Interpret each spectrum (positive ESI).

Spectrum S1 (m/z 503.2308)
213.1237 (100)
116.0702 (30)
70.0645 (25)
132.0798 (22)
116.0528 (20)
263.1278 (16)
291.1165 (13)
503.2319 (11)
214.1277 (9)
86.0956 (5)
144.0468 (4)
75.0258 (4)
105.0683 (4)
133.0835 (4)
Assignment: Fragments with one fitting formula: 116.0702 C5H10NO2+, 70.0645 C4H8N+. Often a marker: 70.0645 (proline immonium); isomers are possible. Retention 375 s.

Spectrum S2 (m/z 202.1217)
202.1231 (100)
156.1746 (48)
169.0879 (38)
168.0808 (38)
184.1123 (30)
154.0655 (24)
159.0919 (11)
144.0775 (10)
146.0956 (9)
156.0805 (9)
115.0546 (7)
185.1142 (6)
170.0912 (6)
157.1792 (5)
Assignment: Ion C13H16NO+, likely [M+H]+ of C13H15NO; structure open. Retention 407 s.

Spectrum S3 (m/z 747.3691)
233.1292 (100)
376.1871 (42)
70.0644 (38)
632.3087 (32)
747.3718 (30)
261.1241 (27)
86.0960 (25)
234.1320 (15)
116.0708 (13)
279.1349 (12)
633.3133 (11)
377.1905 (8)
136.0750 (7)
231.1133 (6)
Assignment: Ion C39H51N6O9+, likely [M+H]+ of C39H50N6O9; structure open. Class: Polypeptides. Retention 421 s.
Candidates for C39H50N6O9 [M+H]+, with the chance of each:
- CC(C)CC(NC(=O)C(Cc1ccccc1)NC(=O)C1CCC(=O)N1)C(=O)N1CCCC1C(=O)NC(Cc1ccc(O)cc1)C(=O)N1CCCC1C(=O)O (in silico) (0.16)
- something else (0.84)

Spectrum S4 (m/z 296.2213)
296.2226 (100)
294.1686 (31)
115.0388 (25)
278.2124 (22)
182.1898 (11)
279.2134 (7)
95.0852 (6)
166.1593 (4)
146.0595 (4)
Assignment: The ion is C17H30NO3+. Retention 461 s.

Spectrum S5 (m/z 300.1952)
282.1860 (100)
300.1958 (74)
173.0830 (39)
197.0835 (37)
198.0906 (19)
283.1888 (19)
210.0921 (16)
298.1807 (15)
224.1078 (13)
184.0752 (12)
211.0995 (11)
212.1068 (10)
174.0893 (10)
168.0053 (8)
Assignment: Ion C19H26NO2+, likely [M+H]+ of C19H25NO2; structure open. Retention 468 s.

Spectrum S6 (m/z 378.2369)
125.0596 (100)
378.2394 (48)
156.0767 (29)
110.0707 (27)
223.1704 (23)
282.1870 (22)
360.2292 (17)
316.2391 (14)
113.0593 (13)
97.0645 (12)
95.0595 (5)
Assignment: Ion C20H32N3O4+, likely [M+H]+ of C20H31N3O4; structure open. Class: Carboxylic acids and derivatives. Retention 497 s.

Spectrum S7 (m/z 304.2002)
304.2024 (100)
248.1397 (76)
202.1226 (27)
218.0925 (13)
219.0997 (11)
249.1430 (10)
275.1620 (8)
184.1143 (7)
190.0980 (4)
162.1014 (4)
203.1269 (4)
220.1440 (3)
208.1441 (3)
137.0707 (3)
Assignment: Ion C17H26N3O2+, likely [M+H]+ of C17H25N3O2; structure open. Retention 518 s.

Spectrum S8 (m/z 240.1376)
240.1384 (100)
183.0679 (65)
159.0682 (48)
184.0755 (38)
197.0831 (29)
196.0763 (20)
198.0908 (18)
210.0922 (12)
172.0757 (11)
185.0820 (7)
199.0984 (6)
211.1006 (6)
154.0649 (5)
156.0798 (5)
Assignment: Tentative formulas, best first: C16H18NO+, score 0.97. Top candidate: [M+H]+ of C16H17NO. Precursor loses C3H6 to 198.0908, C4H8 to 184.0755, C5H8 to 172.0757. Fragments with one fitting formula: 156.0798 C11H10N+. Retention 519 s.

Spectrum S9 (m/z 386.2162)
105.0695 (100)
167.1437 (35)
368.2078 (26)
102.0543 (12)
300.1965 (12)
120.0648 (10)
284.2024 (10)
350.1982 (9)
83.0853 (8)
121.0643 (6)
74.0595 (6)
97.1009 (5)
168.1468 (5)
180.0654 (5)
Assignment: Ion formula probably C19H32NO7+. Retention 540 s.

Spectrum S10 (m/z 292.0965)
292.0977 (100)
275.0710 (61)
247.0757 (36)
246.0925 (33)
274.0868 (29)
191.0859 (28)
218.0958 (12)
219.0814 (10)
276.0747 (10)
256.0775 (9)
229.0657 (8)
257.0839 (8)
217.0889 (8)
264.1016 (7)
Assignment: Ion C18H14NO3+, likely [M+H]+ of C18H13NO3; structure open. Retention 555 s.

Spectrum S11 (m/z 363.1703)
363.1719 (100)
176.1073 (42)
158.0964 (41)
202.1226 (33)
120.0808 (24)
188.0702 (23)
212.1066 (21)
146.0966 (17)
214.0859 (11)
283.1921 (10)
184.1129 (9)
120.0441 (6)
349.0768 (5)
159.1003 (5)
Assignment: Tentative formulas, best first: C22H23N2O3+, score 0.17. Fragments with one fitting formula: 158.0964 C11H12N+, 146.0966 C10H12N+, 120.0808 C8H10N+. Often a marker: 120.0808 (phenylalanine immonium); isomers are possible. Retention 566 s.

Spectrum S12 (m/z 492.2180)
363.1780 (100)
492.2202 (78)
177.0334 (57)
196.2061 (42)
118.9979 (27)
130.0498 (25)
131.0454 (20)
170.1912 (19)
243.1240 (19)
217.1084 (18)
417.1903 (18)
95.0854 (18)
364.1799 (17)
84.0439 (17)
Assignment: Tentative formulas, best first: C21H38N3O6S2+, score 0.23. Fragments with one fitting formula: 130.0498 C5H8NO3+, 95.0854 C7H11+, 84.0439 C4H6NO+. Often a marker: 84.0439 (glutamate or glutamine fragment); isomers are possible. Retention 572 s.

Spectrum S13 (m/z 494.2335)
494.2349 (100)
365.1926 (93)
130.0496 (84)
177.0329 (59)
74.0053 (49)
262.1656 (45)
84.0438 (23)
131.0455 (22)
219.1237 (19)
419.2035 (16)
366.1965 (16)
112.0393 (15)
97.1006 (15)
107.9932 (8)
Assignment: Precursor loses C2H5NO2 to 419.2035, C5H7NO3 to 365.1926. Fragments with one fitting formula: 130.0496 C5H8NO3+, 112.0393 C5H6NO2+, 97.1006 C7H13+, 84.0438 C4H6NO+. Often a marker: 84.0438 (glutamate or glutamine fragment); isomers are possible. Retention 589 s.

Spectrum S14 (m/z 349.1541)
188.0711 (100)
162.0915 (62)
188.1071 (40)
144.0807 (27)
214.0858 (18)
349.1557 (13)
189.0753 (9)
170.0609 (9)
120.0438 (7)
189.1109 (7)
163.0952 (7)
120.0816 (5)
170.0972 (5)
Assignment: Ion C21H21N2O3+, likely [M+H]+ of C21H20N2O3; structure open. Retention 594 s.

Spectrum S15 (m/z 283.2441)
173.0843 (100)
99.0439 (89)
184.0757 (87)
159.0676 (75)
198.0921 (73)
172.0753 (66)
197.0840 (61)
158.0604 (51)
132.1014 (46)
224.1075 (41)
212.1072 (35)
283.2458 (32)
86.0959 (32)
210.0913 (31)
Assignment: Not annotated. Retention 630 s.

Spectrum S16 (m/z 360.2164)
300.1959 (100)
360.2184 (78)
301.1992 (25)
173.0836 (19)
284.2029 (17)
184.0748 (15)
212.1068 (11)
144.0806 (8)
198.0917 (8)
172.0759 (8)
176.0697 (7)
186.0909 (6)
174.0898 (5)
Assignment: Tentative formulas, best first: C21H30NO4+, score 0.63. Precursor loses C2H4O2 to 300.1959. Fragments with one fitting formula: 144.0806 C10H10N+. Retention 640 s.

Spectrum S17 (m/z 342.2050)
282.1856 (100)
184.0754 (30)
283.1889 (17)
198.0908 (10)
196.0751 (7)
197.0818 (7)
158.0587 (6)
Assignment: Tentative formulas, best first: C21H28NO3+, score 0.87. Top candidate: [M+H]+ of C21H27NO3. Precursor loses C2H4O2 to 282.1856. Retention 646 s.

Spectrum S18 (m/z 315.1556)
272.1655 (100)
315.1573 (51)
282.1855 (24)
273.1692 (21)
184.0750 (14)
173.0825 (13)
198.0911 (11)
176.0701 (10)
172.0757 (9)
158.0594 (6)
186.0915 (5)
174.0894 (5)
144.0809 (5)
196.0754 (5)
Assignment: The ion is C17H24NaO4+. This ion alone may not settle the call. Much of the strong signal is not assigned to this ion. Retention 647 s.

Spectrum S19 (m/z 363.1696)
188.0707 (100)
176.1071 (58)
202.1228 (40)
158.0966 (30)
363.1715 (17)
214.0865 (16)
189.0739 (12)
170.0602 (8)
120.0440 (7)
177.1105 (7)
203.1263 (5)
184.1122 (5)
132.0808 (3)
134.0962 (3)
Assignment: Ion C22H23N2O3+, likely [M+H]+ of C22H22N2O3; structure open. Retention 652 s.

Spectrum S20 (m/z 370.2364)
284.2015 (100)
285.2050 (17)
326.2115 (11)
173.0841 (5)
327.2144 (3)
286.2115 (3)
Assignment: Tentative formulas, best first: C23H32NO3+, score 0.63. Top candidate: [M+H]+ of C23H31NO3. Retention 678 s.

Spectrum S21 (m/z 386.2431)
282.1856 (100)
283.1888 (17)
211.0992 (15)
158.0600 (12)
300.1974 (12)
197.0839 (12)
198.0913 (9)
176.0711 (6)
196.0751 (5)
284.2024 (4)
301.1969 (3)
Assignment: Tentative formulas, best first: C22H32N3O3+, score 0.25. Retention 679 s.

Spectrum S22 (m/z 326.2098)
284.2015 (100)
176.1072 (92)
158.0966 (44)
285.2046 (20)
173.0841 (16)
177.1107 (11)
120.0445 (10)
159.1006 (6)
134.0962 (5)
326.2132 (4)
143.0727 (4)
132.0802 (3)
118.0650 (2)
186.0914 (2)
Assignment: Ion C21H28NO2+, likely [M+H]+ of C21H27NO2; structure open. Retention 726 s.

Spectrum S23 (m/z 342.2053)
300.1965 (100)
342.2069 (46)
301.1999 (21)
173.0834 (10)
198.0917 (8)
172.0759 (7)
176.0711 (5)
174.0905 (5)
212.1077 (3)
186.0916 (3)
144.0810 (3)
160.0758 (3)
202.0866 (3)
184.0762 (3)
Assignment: The ion is C21H28NO3+. Retention 744 s.

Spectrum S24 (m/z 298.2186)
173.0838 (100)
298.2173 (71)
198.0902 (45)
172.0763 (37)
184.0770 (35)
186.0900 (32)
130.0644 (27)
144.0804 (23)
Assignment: No confident match or formula. Retention 763 s.

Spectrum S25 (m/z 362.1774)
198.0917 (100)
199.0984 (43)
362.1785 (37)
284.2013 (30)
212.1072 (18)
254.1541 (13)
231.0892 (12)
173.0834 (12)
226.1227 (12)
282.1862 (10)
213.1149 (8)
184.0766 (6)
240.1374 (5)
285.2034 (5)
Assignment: Tentative formulas, best first: C20H28NO3S+, score 0.61. Top candidate: [M+H]+ of C20H27NO3S. Retention 832 s.

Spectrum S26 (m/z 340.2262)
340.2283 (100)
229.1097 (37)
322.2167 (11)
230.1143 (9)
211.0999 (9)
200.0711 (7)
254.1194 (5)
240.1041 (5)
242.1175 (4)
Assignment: Ion C22H30NO2+, likely [M+H]+ of C22H29NO2; structure open. Retention 840 s.

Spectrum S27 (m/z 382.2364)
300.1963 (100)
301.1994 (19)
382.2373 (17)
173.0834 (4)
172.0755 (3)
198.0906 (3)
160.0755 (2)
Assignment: Ion formula probably C24H32NO3+. Retention 850 s.

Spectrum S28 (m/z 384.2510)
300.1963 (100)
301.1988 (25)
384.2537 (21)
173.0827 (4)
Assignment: Ion formula probably C24H34NO3+. Retention 875 s.

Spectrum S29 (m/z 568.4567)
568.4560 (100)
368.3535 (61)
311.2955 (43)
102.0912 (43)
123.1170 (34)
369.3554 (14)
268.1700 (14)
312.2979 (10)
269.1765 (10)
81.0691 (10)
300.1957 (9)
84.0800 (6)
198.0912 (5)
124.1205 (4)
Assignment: Ion C33H62NO6+, likely [M+H]+ of C33H61NO6; structure open. Retention 885 s.

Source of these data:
Source: Burkholderia thailandensis
Instrument: impact II
Material: bacterial culture extract
Extract: ethyl acetate (100%)
Tags: microbeMAAST, Burkholderia, Virbrio
Repository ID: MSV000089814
